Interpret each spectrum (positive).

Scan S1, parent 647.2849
91.0548:14[C7H7+] 95.0498:11[C6H7O+] 103.0547:49[C8H7+] 105.0703:12[C8H9+] 117.0701:10[C9H9+] 119.0859:16[C9H11+] 131.0493:100[C9H7O+] 131.0858:9[C10H11+] 143.0858:10[C11H11+] 145.0650:9[C10H9O+] 147.0806:26[C10H11O+] 157.1014:12[C12H13+] 159.0807:18[C11H11O+] 159.1171:10[C12H15+] 161.0597:9[C10H9O2+] 163.0756:14[C10H11O2+] 171.1170:12[C13H15+] 173.0965:9[C12H13O+] 183.1171:13[C14H15+] 199.1119:19[C14H15O+] 375.1967:9[C25H27O3+] 421.2011:10[C26H29O5+]
ID: Likely formula C37H42O10 ([M+H]+, ion C37H43O10+). Estimated probability 0.85. Energy setting: 27.5.

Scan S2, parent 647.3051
55.0551:69[C4H7+] 83.0499:100[C5H7O+] 91.0548:27[C7H7+] 93.0703:24[C7H9+] 105.0702:30[C8H9+] 119.0859:39[C9H11+] 131.0856:27[C10H11+] 133.1014:28[C10H13+] 143.0856:30[C11H11+] 145.1013:22[C11H13+] 157.1014:41[C12H13+] 169.1016:23[C13H13+] 171.1169:53[C13H15+] 183.1170:34[C14H15+] 185.1326:37[C14H17+] 213.1269:30 377.1737:29 391.1905:24[C25H27O4+] 419.1846:22 437.1959:30[C26H29O6+] 451.2122:22[C27H31O6+] 455.2054:23
ID: Likely formula C34H46O12 ([M+H]+, ion C34H47O12+). Estimated probability 0.85. Energy setting: 27.5.

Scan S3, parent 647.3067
55.0552:27[C4H7+] 83.0499:35[C5H7O+] 91.0549:14[C7H7+] 103.0548:48[C8H7+] 105.0704:18[C8H9+] 119.0858:16[C9H11+] 131.0494:100[C9H7O+] 133.0651:11[C9H9O+] 133.1013:12[C10H13+] 143.0858:10[C11H11+] 145.1014:11[C11H13+] 157.1016:17[C12H13+] 161.0601:13[C10H9O2+] 169.1014:13[C13H13+] 171.1172:27[C13H15+] 173.0962:10[C12H13O+] 183.1171:22[C14H15+] 185.0968:10[C13H13O+] 185.1327:18[C14H17+] 199.1122:11[C14H15O+] 213.1276:22[C15H17O+] 451.2157:11
ID: Likely formula C34H46O12 ([M+H]+, ion C34H47O12+). Estimated probability 0.86. Energy setting: 27.5.

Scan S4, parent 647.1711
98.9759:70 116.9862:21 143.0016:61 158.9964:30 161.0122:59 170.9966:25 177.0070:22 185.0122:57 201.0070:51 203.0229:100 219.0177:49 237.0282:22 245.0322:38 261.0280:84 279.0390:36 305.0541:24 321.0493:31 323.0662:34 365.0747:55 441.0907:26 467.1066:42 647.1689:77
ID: Losses from the precursor: C12H20O10 to 323.0662. No confident formula. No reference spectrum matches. Energy setting: 27.5.

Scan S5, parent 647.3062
55.0551:30[C4H7+] 83.0499:53[C5H7O+] 91.0549:17[C7H7+] 95.0496:16[C6H7O+] 103.0546:48[C8H7+] 105.0340:18[C7H5O+] 105.0703:31[C8H9+] 119.0860:22[C9H11+] 131.0494:100[C9H7O+] 131.0853:17[C10H11+] 133.1015:16[C10H13+] 143.0855:18[C11H11+] 157.1014:24[C12H13+] 169.1013:17[C13H13+] 171.1171:38[C13H15+] 183.1172:29[C14H15+] 185.1328:33[C14H17+] 213.1274:36[C15H17O+] 245.1544:15[C16H21O2+] 437.1971:18[C26H29O6+] 451.2133:23[C27H31O6+] 469.2238:20[C27H33O7+]
ID: Likely formula C34H46O12 ([M+H]+, ion C34H47O12+). Estimated probability 0.87. Energy setting: 27.5.

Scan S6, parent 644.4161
53.0394:3 55.0551:42[C4H7+] 67.0549:6[C5H7+] 79.0549:4[C6H7+] 81.0706:11[C6H9+] 83.0499:100[C5H7O+] 89.0605:7 91.0547:3 93.0706:4[C7H9+] 95.0859:3 105.0702:4[C8H9+] 107.0859:3 109.0652:3 109.1015:3 119.0857:3 121.1013:3 133.0861:4 133.1012:3 377.2480:5[C26H33O2+] 477.3030:5 495.3111:48[C31H43O5+] 626.4604:4
ID: Ion formula probably C37H58NO8+. Estimated probability 0.84. Energy setting: 27.5.
Ranked candidates for C37H54O8 [M+NH4]+: rivasterat, COC(=O)CCCC=C(C)C1CCC2C3CC=C4CC(OC5C=CC(OC(C)=O)C(COC(C)=O)O5)CCC4(C)C3CCC12C 8%; CC=C(CCCC(=O)OC)C1CCC2C3CC=C4CC(OC5C=CC(OC(C)=O)C(COC(C)=O)O5)CCC4(C)C3CCC12C 3%; other 89%

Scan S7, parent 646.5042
55.0552:22[C4H7+] 67.0551:100[C5H7+] 69.0707:20[C5H9+] 79.0550:68[C6H7+] 81.0706:70[C6H9+] 83.0863:16[C6H11+] 91.0549:47[C7H7+] 93.0705:79[C7H9+] 95.0861:54[C7H11+] 105.0705:23[C8H9+] 107.0860:31[C8H11+] 109.1017:20[C8H13+] 119.0858:23[C9H11+] 121.1015:57[C9H13+] 131.0859:19[C10H11+] 133.1014:26[C10H13+] 135.1169:23[C10H15+] 147.1168:15[C11H15+] 259.2058:25[C18H27O+] 335.2584:64[C21H35O3+] 351.2527:25 611.4675:76[C39H63O5+ (H2O + NH3 lost)]
ID: Ion formula probably C39H68NO6+. Energy setting: 27.5.

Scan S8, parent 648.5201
55.0552:24[C4H7+] 67.0551:59[C5H7+] 69.0706:21[C5H9+] 79.0549:42[C6H7+] 81.0706:64[C6H9+] 83.0861:13[C6H11+] 91.0549:32[C7H7+] 93.0704:33[C7H9+] 95.0861:48[C7H11+] 105.0703:19[C8H9+] 107.0861:19[C8H11+] 109.1015:16[C8H13+] 119.0855:14[C9H11+] 121.1016:18[C9H13+] 133.1011:13[C10H13+] 135.1167:13[C10H15+] 159.1168:9[C12H15+] 259.2062:8[C18H27O+] 333.2423:9[C21H33O3+] 337.2734:100 351.2519:19 613.4810:28
ID: Composition C39H70NO6+; not identified further. Estimated probability 0.96. Energy setting: 27.5.

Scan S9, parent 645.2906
55.0551:67[C4H7+] 83.0499:94[C5H7O+] 91.0549:45[C7H7+] 105.0703:52[C8H9+] 119.0859:100[C9H11+] 143.0857:39[C11H11+] 149.0963:52[C10H13O+] 157.1014:74[C12H13+] 159.1171:51[C12H15+] 169.1017:44[C13H13+] 171.1170:52[C13H15+] 183.1171:88[C14H15+] 247.1497:39[C19H19+] 317.1894:38 347.1640:50[C23H23O3+] 361.1802:77[C24H25O3+] 365.1750:44[C23H25O4+] 379.1899:45 389.1750:54[C25H25O4+] 407.1859:49[C25H27O5+] 421.2020:46[C26H29O5+] 439.2115:48[C26H31O6+]
ID: Likely formula C34H44O12 ([M+H]+, ion C34H45O12+). Estimated probability 0.84. Energy setting: 27.5.

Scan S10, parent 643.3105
55.0551:63[C4H7+] 83.0498:100[C5H7O+] 91.0549:38[C7H7+] 105.0703:53[C8H9+] 117.0703:45[C9H9+] 119.0858:46[C9H11+] 133.1014:30[C10H13+] 143.0857:33[C11H11+] 147.0805:26[C10H11O+] 157.1014:34[C12H13+] 169.1014:29[C13H13+] 171.1169:54[C13H15+] 173.0963:29[C12H13O+] 177.0911:26[C11H13O2+] 183.1168:56[C14H15+] 185.1328:37[C14H17+] 199.1118:30[C14H15O+] 213.1274:36[C15H17O+] 331.1691:26[C23H23O2+] 345.1847:39[C24H25O2+] 373.1802:43[C25H25O3+] 405.2071:29[C26H29O4+]
ID: Likely formula C35H46O11 ([M+H]+, ion C35H47O11+). Estimated probability 0.81. Energy setting: 27.5.

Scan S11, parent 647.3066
55.0552:64[C4H7+] 83.0499:100[C5H7O+] 91.0549:38[C7H7+] 93.0704:36[C7H9+] 105.0340:88[C7H5O+] 105.0706:48[C8H9+] 119.0859:60[C9H11+] 131.0494:45[C9H7O+] 133.0647:40[C9H9O+] 147.0804:37[C10H11O+] 157.1013:53[C12H13+] 169.1015:40[C13H13+] 171.1171:88[C13H15+] 183.1171:67[C14H15+] 185.1325:72[C14H17+] 199.1120:43[C14H15O+] 213.1278:90[C15H17O+] 214.1808:53 387.1950:44 437.1947:37 451.2132:50[C27H31O6+] 469.2231:38[C27H33O7+]
ID: Likely formula C34H46O12 ([M+H]+, ion C34H47O12+). Estimated probability 0.86. Energy setting: 27.5.

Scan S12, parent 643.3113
55.0551:74[C4H7+] 83.0498:100[C5H7O+] 91.0549:25[C7H7+] 93.0705:25[C7H9+] 105.0704:35[C8H9+] 119.0858:23[C9H11+] 133.0650:21[C9H9O+] 143.0856:21[C11H11+] 149.0963:26[C10H13O+] 156.0935:21[C12H12+•] 157.1013:37[C12H13+] 169.1013:22[C13H13+] 170.1091:20[C13H14+•] 171.1169:86[C13H15+] 183.1171:61[C14H15+] 185.1327:68[C14H17+] 213.1274:77[C15H17O+] 243.1383:23[C16H19O2+] 245.1540:49[C16H21O2+] 273.1482:47 405.2057:24 423.2171:22[C26H31O5+]
ID: Likely formula C35H46O11 ([M+H]+, ion C35H47O11+). Estimated probability 0.80. Energy setting: 27.5.

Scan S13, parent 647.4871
55.0551:26[C4H7+] 67.0551:75[C5H7+] 69.0707:36[C5H9+] 79.0550:32[C6H7+] 81.0706:76[C6H9+] 83.0862:24[C6H11+] 91.0549:20[C7H7+] 93.0705:33[C7H9+] 95.0861:70[C7H11+] 97.1019:13[C7H13+] 105.0705:16[C8H9+] 107.0860:19[C8H11+] 109.1016:25[C8H13+] 119.0860:13[C9H11+] 121.1015:25[C9H13+] 123.1170:10[C9H15+] 131.0861:9[C10H11+] 133.1012:10[C10H13+] 135.1171:15[C10H15+] 147.1172:7[C11H15+] 261.2221:7[C18H29O+] 647.4921:100[precursor]
ID: Ion formula probably C39H67O7+. Estimated probability 0.76. Energy setting: 27.5.

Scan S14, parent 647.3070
55.0551:64[C4H7+] 83.0499:100[C5H7O+] 91.0549:21[C7H7+] 103.0546:34[C8H7+] 105.0340:69[C7H5O+] 105.0703:25[C8H9+] 119.0857:22[C9H11+] 131.0494:57[C9H7O+] 131.0859:20[C10H11+] 133.0648:18[C9H9O+] 143.0858:20[C11H11+] 149.0602:18[C9H9O2+] 157.1011:28[C12H13+] 161.0602:18[C10H9O2+] 169.1011:19[C13H13+] 171.1170:41[C13H15+] 173.0966:19[C12H13O+] 183.1171:39[C14H15+] 185.1324:30[C14H17+] 197.1330:33[C15H17+] 213.1275:34[C15H17O+] 611.2847:28
ID: Likely formula C34H46O12 ([M+H]+, ion C34H47O12+). Estimated probability 0.85. Energy setting: 27.5.

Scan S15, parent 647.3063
55.0552:29[C4H7+] 83.0498:52[C5H7O+] 91.0548:16[C7H7+] 95.0497:19[C6H7O+] 103.0547:44[C8H7+] 105.0704:27[C8H9+] 119.0859:21[C9H11+] 131.0493:100[C9H7O+] 131.0857:14[C10H11+] 133.0651:19[C9H9O+] 143.0855:16[C11H11+] 157.1014:21[C12H13+] 161.0600:17[C10H9O2+] 169.1011:16[C13H13+] 171.1170:32[C13H15+] 183.1170:23[C14H15+] 185.1324:22[C14H17+] 199.1120:16[C14H15O+] 213.1275:27[C15H17O+] 257.0802:17 451.2116:18[C27H31O6+] 469.2235:14[C27H33O7+]
ID: Likely formula C34H46O12 ([M+H]+, ion C34H47O12+). Estimated probability 0.87. Energy setting: 27.5.

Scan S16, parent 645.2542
55.0551:38[C4H7+] 83.0498:50[C5H7O+] 91.0548:30[C7H7+] 95.0497:30[C6H7O+] 105.0704:54[C8H9+] 133.0649:63[C9H9O+] 143.0859:30[C11H11+] 159.0804:29[C11H11O+] 161.0599:100[C10H9O2+] 169.1012:32[C13H13+] 171.1172:35[C13H15+] 181.1014:30[C14H13+] 197.0964:64[C14H13O+] 199.1120:74[C14H15O+] 209.0961:87[C15H13O+] 217.0857:33[C13H13O3+] 227.1066:82[C15H15O2+] 287.1271:89 329.1383:40[C19H21O5+] 387.1593:33[C25H23O4+] 389.1604:52[C21H25O7+] 627.2368:29
ID: Ion formula probably C33H41O13+. Estimated probability 0.84. Energy setting: 27.5.

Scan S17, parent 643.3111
55.0551:72[C4H7+] 83.0498:100[C5H7O+] 91.0548:33[C7H7+] 105.0704:40[C8H9+] 117.0700:21[C9H9+] 119.0858:33[C9H11+] 131.0856:25[C10H11+] 133.1012:26[C10H13+] 143.0856:26[C11H11+] 157.1013:35[C12H13+] 169.1015:22[C13H13+] 171.1168:35[C13H15+] 183.1171:53[C14H15+] 185.1325:29[C14H17+] 213.1270:35 347.1640:27[C23H23O3+] 387.1949:57 405.2054:74 423.2170:30[C26H31O5+] 465.2282:43[C28H33O6+] 483.2363:29 643.3173:28[precursor]
ID: Likely formula C35H46O11 ([M+H]+, ion C35H47O11+). Estimated probability 0.79. Energy setting: 27.5.

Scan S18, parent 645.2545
55.0551:35[C4H7+] 69.0343:41[C4H5O+] 83.0499:49[C5H7O+] 91.0548:44[C7H7+] 95.0497:46[C6H7O+] 105.0704:79[C8H9+] 119.0860:56[C9H11+] 131.0858:37[C10H11+] 133.0649:64[C9H9O+] 143.0859:37[C11H11+] 157.1014:46[C12H13+] 159.0804:35[C11H11O+] 159.1170:39[C12H15+] 161.0600:100[C10H9O2+] 169.1015:43[C13H13+] 171.1169:47[C13H15+] 183.1170:73[C14H15+] 197.0959:42[C14H13O+] 199.1121:64[C14H15O+] 225.0913:75[C15H13O2+] 463.1740:37 549.2109:38
ID: Ion formula probably C33H41O13+. Estimated probability 0.83. Energy setting: 27.5.

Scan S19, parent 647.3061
55.0551:66[C4H7+] 83.0499:100[C5H7O+] 91.0548:23[C7H7+] 105.0704:33[C8H9+] 119.0858:29[C9H11+] 131.0859:22[C10H11+] 143.0859:24[C11H11+] 157.1013:34[C12H13+] 169.1014:22[C13H13+] 171.1171:47[C13H15+] 173.0966:22[C12H13O+] 183.1171:31[C14H15+] 185.1325:33[C14H17+] 213.1275:25[C15H17O+] 231.1377:22[C15H19O2+] 377.1742:24 391.1904:24[C25H27O4+] 395.1844:26 437.1961:33[C26H29O6+] 451.2136:22[C27H31O6+] 455.2070:22[C26H31O7+] 469.2236:22[C27H33O7+]
ID: Likely formula C34H46O12 ([M+H]+, ion C34H47O12+). Estimated probability 0.84. Energy setting: 27.5.

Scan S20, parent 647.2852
91.0549:19[C7H7+] 95.0498:19[C6H7O+] 105.0340:100[C7H5O+] 105.0703:18[C8H9+] 119.0860:19[C9H11+] 131.0495:13[C9H7O+] 131.0859:12[C10H11+] 143.0858:12[C11H11+] 147.0805:34[C10H11O+] 157.1014:16[C12H13+] 159.0808:19[C11H11O+] 161.0963:19[C11H13O+] 171.1169:28[C13H15+] 173.0961:13[C12H13O+] 183.1166:14[C14H15+] 213.1277:13[C15H17O+] 231.1383:12[C15H19O2+] 331.1693:29[C23H23O2+] 357.1863:17[C25H25O2+] 375.1960:24[C25H27O3+] 387.1953:28[C26H27O3+] 405.2065:29[C26H29O4+]
ID: Likely formula C37H42O10 ([M+H]+, ion C37H43O10+). Estimated probability 0.82. Energy setting: 27.5.

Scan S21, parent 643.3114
91.0548:43[C7H7+] 105.0704:32[C8H9+] 117.0702:37[C9H9+] 119.0859:49[C9H11+] 129.0701:30[C10H9+] 131.0855:26[C10H11+] 145.0650:25[C10H9O+] 145.1012:29[C11H13+] 147.0805:87[C10H11O+] 157.1013:41[C12H13+] 159.0806:51[C11H11O+] 159.1170:35[C12H15+] 161.0962:25[C11H13O+] 163.0755:100[C10H11O2+] 169.1013:27[C13H13+] 173.0962:41[C12H13O+] 183.1171:50[C14H15+] 185.1326:34[C14H17+] 229.1227:27[C15H17O2+] 315.1746:25[C23H23O+] 389.2114:30[C26H29O3+] 435.2169:25[C27H31O5+]
ID: Ion formula probably C35H47O11+. Estimated probability 0.84. Energy setting: 27.5.

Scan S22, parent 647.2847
91.0550:14[C7H7+] 95.0498:10[C6H7O+] 105.0340:100[C7H5O+] 117.0704:10[C9H9+] 119.0860:14[C9H11+] 131.0859:12[C10H11+] 143.0857:11[C11H11+] 147.0806:35[C10H11O+] 157.1016:15[C12H13+] 159.0806:19[C11H11O+] 161.0962:17[C11H13O+] 171.1171:22[C13H15+] 173.0963:11[C12H13O+] 175.0754:10[C11H11O2+] 183.1170:11[C14H15+] 185.1328:13[C14H17+] 199.1117:10[C14H15O+] 213.1279:12[C15H17O+] 231.1380:18[C15H19O2+] 259.1315:15 387.1947:24 405.2060:27[C26H29O4+]
ID: Likely formula C37H42O10 ([M+H]+, ion C37H43O10+). Estimated probability 0.83. Energy setting: 27.5.

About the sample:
Species named by the depositors: Melia azedarach
Instrument: Q Exactive
Title: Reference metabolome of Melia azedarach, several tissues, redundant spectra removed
